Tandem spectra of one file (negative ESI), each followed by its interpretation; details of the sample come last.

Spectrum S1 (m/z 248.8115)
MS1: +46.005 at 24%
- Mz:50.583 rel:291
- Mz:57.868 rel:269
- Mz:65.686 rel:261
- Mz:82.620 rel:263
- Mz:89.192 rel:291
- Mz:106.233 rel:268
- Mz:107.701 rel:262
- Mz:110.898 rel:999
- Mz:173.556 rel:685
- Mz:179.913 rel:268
Reads as inorganic or metal-containing ion. This scan alone may not settle the call. Estimated probability 0.78. Observed at 20.9 min. Energy setting: 35.

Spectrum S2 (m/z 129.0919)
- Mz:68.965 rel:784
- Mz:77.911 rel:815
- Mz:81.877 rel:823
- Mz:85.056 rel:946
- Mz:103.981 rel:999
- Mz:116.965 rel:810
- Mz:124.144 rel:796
Ion formula probably C7H13O2-. This scan alone may not settle the call. Much of the strong signal is not assigned to this ion. Observed at 20.9 min. Energy setting: 35.

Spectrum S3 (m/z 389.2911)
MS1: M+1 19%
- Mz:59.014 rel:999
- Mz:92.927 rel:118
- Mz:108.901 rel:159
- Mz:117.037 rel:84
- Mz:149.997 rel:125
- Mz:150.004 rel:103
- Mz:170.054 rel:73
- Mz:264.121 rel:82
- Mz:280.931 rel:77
The ion is C21H41O6-. This scan alone may not settle the call. Estimated probability 0.96. Observed at 21.0 min. Energy setting: 35.
Fragment ions: 59.014 C2H3O2-

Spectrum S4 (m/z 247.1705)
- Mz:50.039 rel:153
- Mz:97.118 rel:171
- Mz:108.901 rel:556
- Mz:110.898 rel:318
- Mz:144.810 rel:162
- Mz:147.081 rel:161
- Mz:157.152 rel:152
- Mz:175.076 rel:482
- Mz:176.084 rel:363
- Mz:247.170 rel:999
The ion is C16H23O2-. This scan alone may not settle the call. The spectrum may be mixed. Observed at 21.0 min. Energy setting: 35.

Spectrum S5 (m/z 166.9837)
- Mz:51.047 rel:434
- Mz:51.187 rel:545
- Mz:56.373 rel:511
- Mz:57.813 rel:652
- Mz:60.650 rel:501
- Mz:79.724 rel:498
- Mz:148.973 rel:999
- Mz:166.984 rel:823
Reads as inorganic or metal-containing ion. This scan alone may not settle the call. Estimated probability 0.78. Observed at 21.0 min. Energy setting: 35.

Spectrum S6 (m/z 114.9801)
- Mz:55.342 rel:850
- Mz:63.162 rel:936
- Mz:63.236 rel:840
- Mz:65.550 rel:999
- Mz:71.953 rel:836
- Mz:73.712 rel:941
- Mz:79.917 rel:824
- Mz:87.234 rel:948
Ion formula probably CH4ClO4-. This ion alone may not settle the call. Much of the strong signal is not assigned to this ion. The spectrum may be mixed. Observed at 20.9 min. Energy setting: 35.

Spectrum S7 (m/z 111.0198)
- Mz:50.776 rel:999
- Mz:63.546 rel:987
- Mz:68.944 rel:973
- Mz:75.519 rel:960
The ion is C4H3N2O2-. This scan alone may not settle the call. Much of the strong signal is not assigned to this ion. The spectrum may be mixed. Observed at 21.0 min. Energy setting: 35.

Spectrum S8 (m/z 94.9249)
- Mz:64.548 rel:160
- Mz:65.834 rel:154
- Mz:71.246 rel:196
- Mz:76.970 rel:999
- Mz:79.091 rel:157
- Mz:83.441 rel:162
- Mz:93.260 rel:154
Reads as inorganic or metal-containing ion. This scan alone may not settle the call. Estimated probability 0.78. Observed at 21.0 min. Energy setting: 35.

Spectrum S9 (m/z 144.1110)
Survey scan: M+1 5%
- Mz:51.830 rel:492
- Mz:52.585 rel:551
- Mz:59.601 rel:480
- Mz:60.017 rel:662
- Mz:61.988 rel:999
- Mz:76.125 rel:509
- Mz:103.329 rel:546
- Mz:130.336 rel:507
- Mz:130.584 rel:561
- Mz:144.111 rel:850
Ion formula probably C8H15O2-. What was isolated is the M+1 isotope of that ion. Observed at 21.1 min. Energy setting: 35.

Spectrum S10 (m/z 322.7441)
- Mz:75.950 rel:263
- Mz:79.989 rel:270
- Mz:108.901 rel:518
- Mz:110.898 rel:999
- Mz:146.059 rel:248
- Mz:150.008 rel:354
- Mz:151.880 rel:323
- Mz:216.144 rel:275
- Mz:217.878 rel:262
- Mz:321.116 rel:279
Reads as inorganic or metal-containing ion. This scan alone may not settle the call. Estimated probability 0.78. Observed at 20.9 min. Energy setting: 35.

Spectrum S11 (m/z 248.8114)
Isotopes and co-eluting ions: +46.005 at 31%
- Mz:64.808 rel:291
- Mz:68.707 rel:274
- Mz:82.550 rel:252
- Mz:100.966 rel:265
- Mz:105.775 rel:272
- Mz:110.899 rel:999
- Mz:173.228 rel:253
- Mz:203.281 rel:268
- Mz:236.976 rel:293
Reads as inorganic or metal-containing ion. This scan alone may not settle the call. Estimated probability 0.78. Observed at 21.1 min. Energy setting: 35.

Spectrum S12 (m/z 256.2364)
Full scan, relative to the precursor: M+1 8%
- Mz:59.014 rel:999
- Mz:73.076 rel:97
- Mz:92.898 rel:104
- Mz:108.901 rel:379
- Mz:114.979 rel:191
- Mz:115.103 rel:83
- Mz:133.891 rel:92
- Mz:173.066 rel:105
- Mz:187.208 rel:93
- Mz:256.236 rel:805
Ion C16H31O2-, likely [M-H]- of C16H32O2; structure open. What was isolated is the M+1 isotope of that ion. Estimated probability 0.79. Observed at 21.0 min. Energy setting: 35.

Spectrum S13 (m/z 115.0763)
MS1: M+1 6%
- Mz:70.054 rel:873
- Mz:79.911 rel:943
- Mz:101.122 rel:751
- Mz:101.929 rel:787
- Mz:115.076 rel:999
Ion formula probably C6H11O2-. This scan alone may not settle the call. Much of the strong signal is not assigned to this ion. Observed at 20.9 min. Energy setting: 35.

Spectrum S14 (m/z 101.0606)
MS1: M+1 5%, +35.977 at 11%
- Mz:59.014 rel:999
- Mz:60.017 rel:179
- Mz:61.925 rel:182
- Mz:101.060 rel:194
Ion formula probably C5H9O2-. Estimated probability 0.64. Observed at 21.1 min. Energy setting: 35.
Fragment ions: 101.060 C5H9O2- (precursor); 59.014 C2H3O2- (loss of C3H6)

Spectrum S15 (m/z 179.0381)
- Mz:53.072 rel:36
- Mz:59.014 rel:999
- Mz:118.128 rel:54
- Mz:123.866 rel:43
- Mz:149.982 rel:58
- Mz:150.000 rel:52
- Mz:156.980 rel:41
Ion C6H11O4S-, likely [M-H]- of C6H12O4S; structure open. This scan alone may not settle the call. Estimated probability 0.79. Observed at 20.9 min. Energy setting: 35.
Fragment ions: 59.014 C2H3O2-

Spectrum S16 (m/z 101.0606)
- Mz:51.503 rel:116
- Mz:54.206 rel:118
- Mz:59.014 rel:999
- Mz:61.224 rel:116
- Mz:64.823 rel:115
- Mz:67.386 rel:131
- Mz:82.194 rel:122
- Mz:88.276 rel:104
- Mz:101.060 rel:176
Ion C5H9O2-, likely [M-H]- of C5H10O2; structure open. This scan alone may not settle the call. Estimated probability 0.82. Observed at 21.0 min. Energy setting: 35.
Fragment ions: 101.060 C5H9O2- (precursor); 59.014 C2H3O2- (loss of C3H6)

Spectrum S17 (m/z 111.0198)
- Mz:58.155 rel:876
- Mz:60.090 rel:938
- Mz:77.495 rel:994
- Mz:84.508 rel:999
The ion is C4H3N2O2-. This scan alone may not settle the call. Much of the strong signal is not assigned to this ion. The spectrum may be mixed. Observed at 21.1 min. Energy setting: 35.

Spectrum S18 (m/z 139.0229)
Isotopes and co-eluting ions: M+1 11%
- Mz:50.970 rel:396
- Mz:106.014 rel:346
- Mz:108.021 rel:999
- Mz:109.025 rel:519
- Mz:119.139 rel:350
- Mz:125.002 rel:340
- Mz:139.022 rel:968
The ion is C6H4NO3-. What was isolated is the M+1 isotope of that ion. Observed at 20.9 min. Energy setting: 35.

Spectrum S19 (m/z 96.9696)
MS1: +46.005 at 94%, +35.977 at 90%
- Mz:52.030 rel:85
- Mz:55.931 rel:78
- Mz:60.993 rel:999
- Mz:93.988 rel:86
Ion formula probably CH2ClO3-. This scan alone may not settle the call. Estimated probability 0.88. Observed at 21.1 min. Energy setting: 35.
Ranked candidates: Carbonic acid, O=C(O)O as [M+Cl]- (20%); chloromethanetriol, OC(O)(O)Cl as [M-H]- (4%); not listed (76%)
Fragment ions: 60.993 CHO3- (loss of HCl)

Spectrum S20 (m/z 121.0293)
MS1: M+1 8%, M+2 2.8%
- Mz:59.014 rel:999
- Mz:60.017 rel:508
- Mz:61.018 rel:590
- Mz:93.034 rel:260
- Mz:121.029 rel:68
Ion C7H5O2-, likely [M-H]- of C7H6O2; structure open. Observed at 21.0 min. Energy setting: 35.

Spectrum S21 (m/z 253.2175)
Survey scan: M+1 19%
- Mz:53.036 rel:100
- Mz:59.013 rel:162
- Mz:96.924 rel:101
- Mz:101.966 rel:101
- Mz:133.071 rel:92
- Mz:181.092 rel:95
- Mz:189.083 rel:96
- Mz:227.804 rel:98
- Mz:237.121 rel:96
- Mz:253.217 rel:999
Ion formula probably C16H29O2-. Observed at 20.9 min. Energy setting: 35.

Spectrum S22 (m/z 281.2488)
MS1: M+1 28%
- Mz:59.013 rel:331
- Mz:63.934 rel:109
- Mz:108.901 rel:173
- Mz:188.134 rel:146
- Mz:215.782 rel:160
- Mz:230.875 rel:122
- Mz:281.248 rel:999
Ion formula probably C18H33O2-. This scan alone may not settle the call. Observed at 21.0 min. Energy setting: 35.

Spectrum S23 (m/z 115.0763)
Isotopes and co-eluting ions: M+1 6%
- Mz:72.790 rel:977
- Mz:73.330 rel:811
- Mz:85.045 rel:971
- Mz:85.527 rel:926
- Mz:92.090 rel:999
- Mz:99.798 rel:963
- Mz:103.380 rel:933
Ion formula probably C6H11O2-. This scan alone may not settle the call. Much of the strong signal is not assigned to this ion. Observed at 21.0 min. Energy setting: 35.

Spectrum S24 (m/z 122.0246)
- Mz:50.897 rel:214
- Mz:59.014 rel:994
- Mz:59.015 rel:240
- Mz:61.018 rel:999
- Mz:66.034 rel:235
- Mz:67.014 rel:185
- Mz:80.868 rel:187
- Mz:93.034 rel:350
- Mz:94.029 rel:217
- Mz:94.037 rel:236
Ion formula probably C6H4NO2-. This scan alone may not settle the call. Observed at 21.0 min. Energy setting: 35.

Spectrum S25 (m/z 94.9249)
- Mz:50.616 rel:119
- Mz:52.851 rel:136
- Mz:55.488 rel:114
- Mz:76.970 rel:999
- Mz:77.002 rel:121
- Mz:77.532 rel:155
Reads as inorganic or metal-containing ion. This scan alone may not settle the call. Estimated probability 0.78. Observed at 21.1 min. Energy setting: 35.

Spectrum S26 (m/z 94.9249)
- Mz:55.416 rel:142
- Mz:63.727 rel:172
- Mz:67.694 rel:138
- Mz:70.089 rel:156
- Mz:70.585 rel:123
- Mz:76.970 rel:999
Reads as inorganic or metal-containing ion. This scan alone may not settle the call. Estimated probability 0.78. Observed at 20.9 min. Energy setting: 35.

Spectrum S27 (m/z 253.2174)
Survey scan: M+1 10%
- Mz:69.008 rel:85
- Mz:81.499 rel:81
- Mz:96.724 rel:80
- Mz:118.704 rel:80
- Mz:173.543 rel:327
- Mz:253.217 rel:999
Ion formula probably C16H29O2-. This scan alone may not settle the call. Observed at 21.0 min. Energy setting: 35.

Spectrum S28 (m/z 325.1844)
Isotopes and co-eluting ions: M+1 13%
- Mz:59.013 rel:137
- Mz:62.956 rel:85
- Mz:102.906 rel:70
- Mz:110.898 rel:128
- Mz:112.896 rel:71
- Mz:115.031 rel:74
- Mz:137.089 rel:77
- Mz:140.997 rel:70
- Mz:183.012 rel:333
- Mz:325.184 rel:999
The ion is C18H29O3S-. This scan alone may not settle the call. Observed at 21.0 min. Energy setting: 35.

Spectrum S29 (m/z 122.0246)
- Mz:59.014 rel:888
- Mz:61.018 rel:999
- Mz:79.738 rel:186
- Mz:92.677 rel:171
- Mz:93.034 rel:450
Ion formula probably C6H4NO2-. This scan alone may not settle the call. Observed at 21.1 min. Energy setting: 35.

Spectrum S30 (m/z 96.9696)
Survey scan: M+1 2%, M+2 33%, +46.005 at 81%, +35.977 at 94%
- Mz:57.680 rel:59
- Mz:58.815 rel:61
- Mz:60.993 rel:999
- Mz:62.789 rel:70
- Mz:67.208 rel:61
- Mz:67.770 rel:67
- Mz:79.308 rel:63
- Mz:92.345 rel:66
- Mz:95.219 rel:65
Ion formula probably CH2ClO3-. This scan alone may not settle the call. Estimated probability 0.88. Observed at 20.9 min. Energy setting: 35.
Ranked candidates: Carbonic acid, O=C(O)O as [M+Cl]- (20%); chloromethanetriol, OC(O)(O)Cl as [M-H]- (9%); not listed (71%)
Fragment ions: 60.993 CHO3- (loss of HCl)

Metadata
Species: Vibrio cholerae
Instrument: Thermo Fusion Orbitrap
Study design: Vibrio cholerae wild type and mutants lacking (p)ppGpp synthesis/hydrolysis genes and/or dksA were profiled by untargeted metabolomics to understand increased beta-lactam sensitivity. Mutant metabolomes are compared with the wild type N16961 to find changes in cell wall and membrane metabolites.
Strain: N16961 background
Method: hilic neg
Material: bacterial cells
Run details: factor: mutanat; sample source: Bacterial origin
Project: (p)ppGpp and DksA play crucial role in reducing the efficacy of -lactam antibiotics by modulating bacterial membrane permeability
